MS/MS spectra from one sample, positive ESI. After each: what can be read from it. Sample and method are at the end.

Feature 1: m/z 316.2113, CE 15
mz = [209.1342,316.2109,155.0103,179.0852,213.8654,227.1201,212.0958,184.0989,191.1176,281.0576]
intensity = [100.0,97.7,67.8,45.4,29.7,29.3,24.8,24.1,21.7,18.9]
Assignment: Tentative composition C16H30NO5+. A better scan would help confirm this. Much of the strong signal is not assigned to this ion. RT 5.6 min.

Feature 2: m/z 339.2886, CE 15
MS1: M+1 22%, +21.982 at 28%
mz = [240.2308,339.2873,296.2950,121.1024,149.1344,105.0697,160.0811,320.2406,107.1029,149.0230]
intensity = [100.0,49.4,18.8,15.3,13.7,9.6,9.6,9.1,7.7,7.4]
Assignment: Tentative composition C21H39O3+. May be an in-source fragment. Much of the strong signal is not assigned to this ion. RT 5.7 min.

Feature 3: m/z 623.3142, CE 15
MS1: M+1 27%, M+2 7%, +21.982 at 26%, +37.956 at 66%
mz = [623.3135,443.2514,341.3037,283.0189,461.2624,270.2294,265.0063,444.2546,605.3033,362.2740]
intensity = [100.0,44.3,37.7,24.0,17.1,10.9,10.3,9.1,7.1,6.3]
assignment = ["C27H53NaO12P+ precursor","C21H41NaO6P+","C21H41O3+","C6H13NaO9P+","C21H43NaO7P+","","","","C27H51NaO11P+",""]
Assignment: Tentatively the lipid LPI 18:0 (C27H53O12P, [M+Na]+). RT 5.5 min.

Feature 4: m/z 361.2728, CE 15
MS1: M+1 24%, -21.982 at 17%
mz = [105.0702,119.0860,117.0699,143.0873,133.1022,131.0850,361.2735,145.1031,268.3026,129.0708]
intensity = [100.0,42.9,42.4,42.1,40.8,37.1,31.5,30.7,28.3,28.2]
assignment = ["C8H9+","C9H11+","C9H9+","","C10H13+","C10H11+","C23H37O3+ precursor","","","C10H9+"]
Assignment: Tentative composition C23H37O3+. A better scan would help confirm this. RT 5.5 min.

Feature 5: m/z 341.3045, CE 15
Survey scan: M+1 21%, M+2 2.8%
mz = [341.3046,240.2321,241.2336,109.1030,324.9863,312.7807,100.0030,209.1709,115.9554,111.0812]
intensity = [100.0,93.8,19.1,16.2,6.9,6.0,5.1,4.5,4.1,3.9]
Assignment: Tentative composition C21H41O3+. May be an in-source fragment. Much of the strong signal is not assigned to this ion. RT 5.6 min.

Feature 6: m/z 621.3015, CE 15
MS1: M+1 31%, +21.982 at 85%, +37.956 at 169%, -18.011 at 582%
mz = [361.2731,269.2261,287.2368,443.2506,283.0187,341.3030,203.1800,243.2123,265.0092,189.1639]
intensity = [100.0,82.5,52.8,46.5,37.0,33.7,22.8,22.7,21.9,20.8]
assignment = ["C23H37O3+","C20H29+","C20H31O+","","","","C15H23+","C18H27+","","C14H21+"]
Assignment: Probably LPI 20:4, C29H49O12P, as [M+H]+. RT 5.5 min.

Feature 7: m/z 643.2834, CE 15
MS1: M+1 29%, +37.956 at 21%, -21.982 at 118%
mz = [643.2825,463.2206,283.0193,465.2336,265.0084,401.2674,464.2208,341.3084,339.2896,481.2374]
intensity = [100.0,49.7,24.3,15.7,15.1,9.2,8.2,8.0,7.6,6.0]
assignment = ["C29H49NaO12P+ precursor","C23H37NaO6P+","C6H13NaO9P+","","C6H11NaO8P+","","","","C21H39O3+","C25H38O7P+"]
Assignment: Probably LPI 20:4, C29H49O12P, as [M+Na]+. RT 5.5 min.

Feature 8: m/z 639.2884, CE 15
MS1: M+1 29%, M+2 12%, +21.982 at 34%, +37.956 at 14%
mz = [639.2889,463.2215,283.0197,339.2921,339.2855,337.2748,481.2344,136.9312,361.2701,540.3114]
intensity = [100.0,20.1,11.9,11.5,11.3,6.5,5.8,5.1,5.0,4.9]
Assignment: Unknown. RT 5.5 min.

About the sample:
Instrument: Waters SYNAPT G2-S
